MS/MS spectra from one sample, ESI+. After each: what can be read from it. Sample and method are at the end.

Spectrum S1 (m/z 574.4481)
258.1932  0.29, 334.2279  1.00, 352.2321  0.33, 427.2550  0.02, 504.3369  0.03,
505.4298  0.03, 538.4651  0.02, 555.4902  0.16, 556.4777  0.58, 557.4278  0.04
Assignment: Composition C32H64NO5S+; not identified further. A better scan would help confirm this. Some main peaks are unassigned, so the spectrum may be mixed. Eluted at 12.7 min.

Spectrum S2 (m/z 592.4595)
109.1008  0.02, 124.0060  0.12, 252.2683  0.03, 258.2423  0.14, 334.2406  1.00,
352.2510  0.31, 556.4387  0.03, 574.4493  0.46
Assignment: [M+H]+ of C32H65NO6S; a weak lead is CC(C)CCCCCCCCCCCC(O)C(CS(=O)(=O)O)NC(=O)C(O)CCCCCCCCCCC(C)C or something close to it. Class: Fatty Acyls. Eluted at 12.8 min.
Peak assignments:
124.0060 C2H6NO3S+
258.2423 C15H32NO2+
334.2406 C17H36NO3S+
352.2510 C17H38NO4S+
574.4493 C32H64NO5S+
Chance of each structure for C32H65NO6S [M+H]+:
CC(C)CCCCCCCCCCCC(O)C(CS(=O)(=O)O)NC(=O)C(O)CCCCCCCCCCC(C)C: 0.40
CCCCCCCCCCCCCCC(O)C(CS(=O)(=O)O)NC(=O)C(O)CCCCCCCCCCCCC: 0.10
none of these: 0.50

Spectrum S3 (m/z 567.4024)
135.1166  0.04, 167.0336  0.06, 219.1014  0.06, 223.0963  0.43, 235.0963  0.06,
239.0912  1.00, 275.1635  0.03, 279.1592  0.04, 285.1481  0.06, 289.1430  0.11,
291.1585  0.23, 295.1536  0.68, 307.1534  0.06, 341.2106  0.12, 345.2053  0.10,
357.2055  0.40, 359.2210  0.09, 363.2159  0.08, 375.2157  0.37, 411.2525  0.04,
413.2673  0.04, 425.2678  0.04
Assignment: [M+H]+ of C36H54O5; a weak lead is Furoadhyperforin B, CCC(C)C(=O)C12C(=O)C3=C(OC(C(C)(C)O)C3)C(CC=C(C)C)(CC(CC=C(C)C)C1(C)CCC=C(C)C)C2=O or something close to it. Class: Prenol lipids. Eluted at 12.8 min.
Peak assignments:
167.0336 C8H7O4+
219.1014 C13H15O3+
223.0963 C12H15O4+
235.0963 C13H15O4+
239.0912 C12H15O5+
285.1481 C18H21O3+
289.1430 C17H21O4+
291.1585 C17H23O4+
295.1536 C16H23O5+
307.1534 C17H23O5+
341.2106 C22H29O3+
345.2053 C21H29O4+
357.2055 C22H29O4+
359.2210 C22H31O4+
363.2159 C21H31O5+
375.2157 C22H31O5+
411.2525 C26H35O4+
425.2678 C27H37O4+

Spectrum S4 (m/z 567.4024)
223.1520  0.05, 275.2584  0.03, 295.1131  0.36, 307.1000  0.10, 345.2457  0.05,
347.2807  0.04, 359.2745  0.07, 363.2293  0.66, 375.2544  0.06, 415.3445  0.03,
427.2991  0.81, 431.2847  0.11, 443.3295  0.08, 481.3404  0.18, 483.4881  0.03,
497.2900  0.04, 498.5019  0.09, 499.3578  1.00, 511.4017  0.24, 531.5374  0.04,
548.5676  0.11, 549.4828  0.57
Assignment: Composition C36H55O5+; not identified further. A better scan would help confirm this. Eluted at 12.8 min.

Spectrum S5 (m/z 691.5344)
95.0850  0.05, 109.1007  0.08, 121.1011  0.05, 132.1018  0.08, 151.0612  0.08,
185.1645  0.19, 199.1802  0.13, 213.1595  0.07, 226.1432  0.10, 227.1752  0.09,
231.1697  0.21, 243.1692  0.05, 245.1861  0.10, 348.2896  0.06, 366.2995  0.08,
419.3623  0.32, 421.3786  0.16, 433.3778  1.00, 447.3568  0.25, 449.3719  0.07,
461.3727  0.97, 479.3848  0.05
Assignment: Fragments with one fitting formula: 151.0612 C6H7N4O+, 132.1018 C6H14NO2+, 109.1007 C8H13+, 95.0850 C7H11+. Tentative formulas, best first: C39H71N4O6+ (score 0.43, explains 100%). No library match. Eluted at 12.8 min.

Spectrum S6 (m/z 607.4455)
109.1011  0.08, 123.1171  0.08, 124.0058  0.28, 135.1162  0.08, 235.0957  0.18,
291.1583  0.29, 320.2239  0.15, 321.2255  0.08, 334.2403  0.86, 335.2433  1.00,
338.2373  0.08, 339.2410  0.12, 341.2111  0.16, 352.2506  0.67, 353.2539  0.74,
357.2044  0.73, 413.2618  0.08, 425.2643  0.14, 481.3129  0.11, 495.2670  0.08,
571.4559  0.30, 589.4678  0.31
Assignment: Fragments with one fitting formula: 135.1162 C10H15+, 123.1171 C9H15+, 109.1011 C8H13+. Tentative formulas, best first: C38H59N2O4+ (score 0.22, explains 69%). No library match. Eluted at 12.9 min.

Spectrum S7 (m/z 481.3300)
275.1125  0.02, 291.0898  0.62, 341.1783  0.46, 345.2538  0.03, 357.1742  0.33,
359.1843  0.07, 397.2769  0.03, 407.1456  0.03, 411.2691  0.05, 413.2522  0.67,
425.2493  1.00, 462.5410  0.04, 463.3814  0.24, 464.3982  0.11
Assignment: Tentative composition C31H45O4+. A better scan would help confirm this. Some main peaks are unassigned, so the spectrum may be mixed. Eluted at 12.9 min.

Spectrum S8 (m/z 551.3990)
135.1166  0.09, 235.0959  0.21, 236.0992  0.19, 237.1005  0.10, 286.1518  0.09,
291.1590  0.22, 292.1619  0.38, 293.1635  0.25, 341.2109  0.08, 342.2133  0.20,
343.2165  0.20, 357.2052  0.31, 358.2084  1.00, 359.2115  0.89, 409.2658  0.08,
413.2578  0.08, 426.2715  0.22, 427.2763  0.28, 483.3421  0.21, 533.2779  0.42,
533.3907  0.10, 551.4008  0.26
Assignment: Fragments with one fitting formula: 135.1166 C10H15+. No confident formula. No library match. Eluted at 12.9 min.

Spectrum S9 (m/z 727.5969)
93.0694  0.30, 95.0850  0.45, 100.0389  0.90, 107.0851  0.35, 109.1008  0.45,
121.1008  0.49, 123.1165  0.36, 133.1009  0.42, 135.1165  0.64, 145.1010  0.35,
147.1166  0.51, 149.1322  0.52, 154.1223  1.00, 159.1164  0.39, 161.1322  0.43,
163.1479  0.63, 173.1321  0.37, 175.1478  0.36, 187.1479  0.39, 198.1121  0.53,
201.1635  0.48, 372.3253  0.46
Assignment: Fragments with one fitting formula: 173.1321 C13H17+, 163.1479 C12H19+, 161.1322 C12H17+, 159.1164 C12H15+, 154.1223 C9H16NO+, 149.1322 C11H17+, 147.1166 C11H15+, 145.1010 C11H13+, 135.1165 C10H15+, 133.1009 C10H13+, 123.1165 C9H15+, 121.1008 C9H13+, 109.1008 C8H13+, 107.0851 C8H11+, 100.0389 C4H6NO2+, 95.0850 C7H11+, 93.0694 C7H9+. Tentative formulas, best first: C45H79N2O5+ (score 0.23, explains 100%). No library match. Eluted at 12.9 min.

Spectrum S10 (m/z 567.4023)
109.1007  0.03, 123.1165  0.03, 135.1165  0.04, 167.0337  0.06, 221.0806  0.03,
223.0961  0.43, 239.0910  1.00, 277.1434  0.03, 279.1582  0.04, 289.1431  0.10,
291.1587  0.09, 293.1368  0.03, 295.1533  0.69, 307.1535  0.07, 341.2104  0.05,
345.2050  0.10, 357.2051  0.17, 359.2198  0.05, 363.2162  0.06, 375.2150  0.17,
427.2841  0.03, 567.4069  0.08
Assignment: [M+H]+ of C36H54O5; a weak lead is Furoadhyperforin B, CCC(C)C(=O)C12C(=O)C3=C(OC(C(C)(C)O)C3)C(CC=C(C)C)(CC(CC=C(C)C)C1(C)CCC=C(C)C)C2=O or something close to it. Class: Prenol lipids. Eluted at 12.9 min.
Peak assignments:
167.0337 C8H7O4+
223.0961 C12H15O4+
239.0910 C12H15O5+
279.1582 C16H23O4+
289.1431 C17H21O4+
291.1587 C17H23O4+
295.1533 C16H23O5+
307.1535 C17H23O5+
341.2104 C22H29O3+
345.2050 C21H29O4+
357.2051 C22H29O4+
359.2198 C22H31O4+
363.2162 C21H31O5+
375.2150 C22H31O5+
567.4069 precursor

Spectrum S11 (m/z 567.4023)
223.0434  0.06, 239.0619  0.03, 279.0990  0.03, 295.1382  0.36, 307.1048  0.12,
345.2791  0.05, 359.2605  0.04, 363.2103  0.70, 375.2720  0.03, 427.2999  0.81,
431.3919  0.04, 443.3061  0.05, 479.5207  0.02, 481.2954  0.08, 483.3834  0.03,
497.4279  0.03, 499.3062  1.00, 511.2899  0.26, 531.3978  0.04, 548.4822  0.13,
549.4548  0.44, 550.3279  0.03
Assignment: Composition C36H55O5+; not identified further. A better scan would help confirm this. Some main peaks are unassigned, so the spectrum may be mixed. Eluted at 12.9 min.

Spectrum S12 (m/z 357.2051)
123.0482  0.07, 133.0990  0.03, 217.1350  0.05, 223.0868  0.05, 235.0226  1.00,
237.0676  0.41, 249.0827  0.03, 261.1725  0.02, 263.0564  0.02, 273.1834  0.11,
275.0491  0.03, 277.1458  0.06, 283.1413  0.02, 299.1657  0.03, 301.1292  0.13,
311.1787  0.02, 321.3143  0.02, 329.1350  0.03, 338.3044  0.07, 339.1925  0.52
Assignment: Composition C22H29O4+; not identified further. A better scan would help confirm this. Some main peaks are unassigned, so the spectrum may be mixed. Eluted at 12.9 min.

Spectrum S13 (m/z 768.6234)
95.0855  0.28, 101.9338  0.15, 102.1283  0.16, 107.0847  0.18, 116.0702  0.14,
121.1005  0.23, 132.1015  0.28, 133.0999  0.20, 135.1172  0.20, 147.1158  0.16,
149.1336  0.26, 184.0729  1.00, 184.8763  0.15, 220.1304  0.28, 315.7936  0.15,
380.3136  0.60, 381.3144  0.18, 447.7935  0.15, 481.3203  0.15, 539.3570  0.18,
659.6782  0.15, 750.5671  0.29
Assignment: A weak lead: PE O-40:2, C45H88NO7P, [M+H-H2O]+. Eluted at 13.0 min.
Peak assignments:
95.0855 C7H11+
102.1283 C6H16N+
107.0847 C8H11+
116.0702 C5H10NO2+
121.1005 C9H13+
132.1015 C6H14NO2+
133.0999 C10H13+
135.1172 C10H15+
147.1158 C11H15+
184.0729 C5H15NO4P+
380.3136 C23H42NO3+

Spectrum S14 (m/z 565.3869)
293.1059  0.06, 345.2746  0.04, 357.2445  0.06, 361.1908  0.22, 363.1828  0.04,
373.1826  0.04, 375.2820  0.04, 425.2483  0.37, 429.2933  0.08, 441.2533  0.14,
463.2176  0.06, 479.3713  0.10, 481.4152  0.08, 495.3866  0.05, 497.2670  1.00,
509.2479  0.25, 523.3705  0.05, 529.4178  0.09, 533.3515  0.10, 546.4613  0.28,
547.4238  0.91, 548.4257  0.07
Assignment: Composition C36H53O5+; not identified further. A better scan would help confirm this. Some main peaks are unassigned, so the spectrum may be mixed. Eluted at 13.0 min.

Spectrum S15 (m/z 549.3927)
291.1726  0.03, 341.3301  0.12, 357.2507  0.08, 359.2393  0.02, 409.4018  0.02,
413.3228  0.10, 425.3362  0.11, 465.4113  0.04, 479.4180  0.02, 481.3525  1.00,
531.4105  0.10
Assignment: Tentative composition C36H53O4+. A better scan would help confirm this. Some main peaks are unassigned, so the spectrum may be mixed. Eluted at 13.0 min.

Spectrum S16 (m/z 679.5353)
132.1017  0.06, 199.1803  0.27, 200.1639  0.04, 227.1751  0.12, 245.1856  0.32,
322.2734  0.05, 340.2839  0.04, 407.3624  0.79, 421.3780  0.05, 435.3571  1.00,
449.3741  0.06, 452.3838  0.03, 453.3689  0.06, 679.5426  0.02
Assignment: Tentative composition C38H71N4O6+. Eluted at 13.0 min.
Peak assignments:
132.1017 C6H14NO2+
199.1803 C11H23N2O+
200.1639 C11H22NO2+
227.1751 C12H23N2O2+
245.1856 C12H25N2O3+
322.2734 C20H36NO2+
407.3624 C25H47N2O2+
421.3780 C26H49N2O2+
435.3571 C26H47N2O3+
449.3741 C27H49N2O3+
453.3689 C26H49N2O4+
679.5426 precursor

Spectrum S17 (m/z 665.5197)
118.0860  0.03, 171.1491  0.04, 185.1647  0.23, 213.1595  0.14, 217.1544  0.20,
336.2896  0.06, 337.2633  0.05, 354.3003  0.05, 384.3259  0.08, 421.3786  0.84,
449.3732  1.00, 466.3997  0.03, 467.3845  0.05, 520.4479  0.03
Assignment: Tentative composition C37H69N4O6+. Eluted at 13.0 min.
Peak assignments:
185.1647 C10H21N2O+
213.1595 C11H21N2O2+
217.1544 C10H21N2O3+
336.2896 C21H38NO2+
337.2633 C23H33N2+
354.3003 C21H40NO3+
384.3259 C26H42NO+
421.3786 C26H49N2O2+
449.3732 C27H49N2O3+
467.3845 C27H51N2O4+

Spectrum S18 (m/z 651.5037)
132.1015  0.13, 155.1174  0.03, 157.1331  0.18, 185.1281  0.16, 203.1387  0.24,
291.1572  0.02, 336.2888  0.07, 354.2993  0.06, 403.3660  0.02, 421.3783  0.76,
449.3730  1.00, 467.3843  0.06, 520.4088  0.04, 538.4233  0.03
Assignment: Fragments with one fitting formula: 157.1331 C8H17N2O+, 132.1015 C6H14NO2+. Tentative formulas, best first: C36H67N4O6+ (score 0.08, explains 98%). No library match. Eluted at 13.0 min.

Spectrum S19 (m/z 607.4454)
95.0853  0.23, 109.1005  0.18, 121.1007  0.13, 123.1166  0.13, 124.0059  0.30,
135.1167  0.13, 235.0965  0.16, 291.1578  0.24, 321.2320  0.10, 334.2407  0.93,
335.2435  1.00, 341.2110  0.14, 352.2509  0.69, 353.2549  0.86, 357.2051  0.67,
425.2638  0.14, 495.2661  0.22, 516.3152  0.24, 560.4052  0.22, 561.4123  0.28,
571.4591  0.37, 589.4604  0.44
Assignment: Fragments with one fitting formula: 135.1167 C10H15+, 123.1166 C9H15+, 121.1007 C9H13+, 109.1005 C8H13+, 95.0853 C7H11+. Tentative formulas, best first: C38H59N2O4+ (score 0.19, explains 64%). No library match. Eluted at 13.0 min.

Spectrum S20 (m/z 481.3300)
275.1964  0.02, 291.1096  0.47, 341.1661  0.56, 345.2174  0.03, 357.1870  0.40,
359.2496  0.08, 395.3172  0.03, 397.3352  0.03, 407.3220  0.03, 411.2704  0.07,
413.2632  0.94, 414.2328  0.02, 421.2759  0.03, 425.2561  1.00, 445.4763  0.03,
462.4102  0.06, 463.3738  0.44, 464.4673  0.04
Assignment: Tentative composition C31H45O4+. A better scan would help confirm this. Some main peaks are unassigned, so the spectrum may be mixed. Eluted at 13.0 min.

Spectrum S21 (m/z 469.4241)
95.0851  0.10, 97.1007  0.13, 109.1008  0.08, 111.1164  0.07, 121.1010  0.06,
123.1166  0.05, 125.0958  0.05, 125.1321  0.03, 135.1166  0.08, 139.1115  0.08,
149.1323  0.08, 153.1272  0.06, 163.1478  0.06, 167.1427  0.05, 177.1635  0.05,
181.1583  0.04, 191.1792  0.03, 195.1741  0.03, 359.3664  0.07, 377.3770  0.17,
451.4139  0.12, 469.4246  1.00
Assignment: A weak lead: MG 26:1, C29H56O4, [M+H]+. Eluted at 13.0 min.
Peak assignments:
95.0851 C7H11+
97.1007 C7H13+
109.1008 C8H13+
111.1164 C8H15+
121.1010 C9H13+
123.1166 C9H15+
125.0958 C8H13O+
125.1321 C9H17+
135.1166 C10H15+
139.1115 C9H15O+
149.1323 C11H17+
153.1272 C10H17O+
163.1478 C12H19+
167.1427 C11H19O+
177.1635 C13H21+
181.1583 C12H21O+
191.1792 C14H23+
195.1741 C13H23O+
359.3664 C26H47+
377.3770 C26H49O+
451.4139 C29H55O3+
469.4246 precursor

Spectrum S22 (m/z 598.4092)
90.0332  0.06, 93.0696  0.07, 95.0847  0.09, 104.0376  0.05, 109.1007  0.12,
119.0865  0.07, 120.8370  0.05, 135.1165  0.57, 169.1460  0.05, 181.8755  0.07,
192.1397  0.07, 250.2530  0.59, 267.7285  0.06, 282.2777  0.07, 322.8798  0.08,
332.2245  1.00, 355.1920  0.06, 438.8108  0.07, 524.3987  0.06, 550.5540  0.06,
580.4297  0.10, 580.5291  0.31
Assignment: Fragments with one fitting formula: 135.1165 C10H15+, 109.1007 C8H13+, 95.0847 C7H11+, 93.0696 C7H9+, 90.0332 C6H4N+. No confident formula. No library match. Eluted at 13.1 min.

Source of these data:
Source given for the study: soil microbial community
MS platform: LTQ Orbitrap Velos Pro
Study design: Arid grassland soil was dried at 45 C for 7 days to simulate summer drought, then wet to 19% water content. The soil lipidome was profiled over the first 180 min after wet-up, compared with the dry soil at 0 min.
Sample: treatment: rewetting with water to 19% gravimetric water; material: arid grassland soil; time: 180 min after wet-up; method: LC-MS/MS positive mode, reversed-phase lipidomics
Data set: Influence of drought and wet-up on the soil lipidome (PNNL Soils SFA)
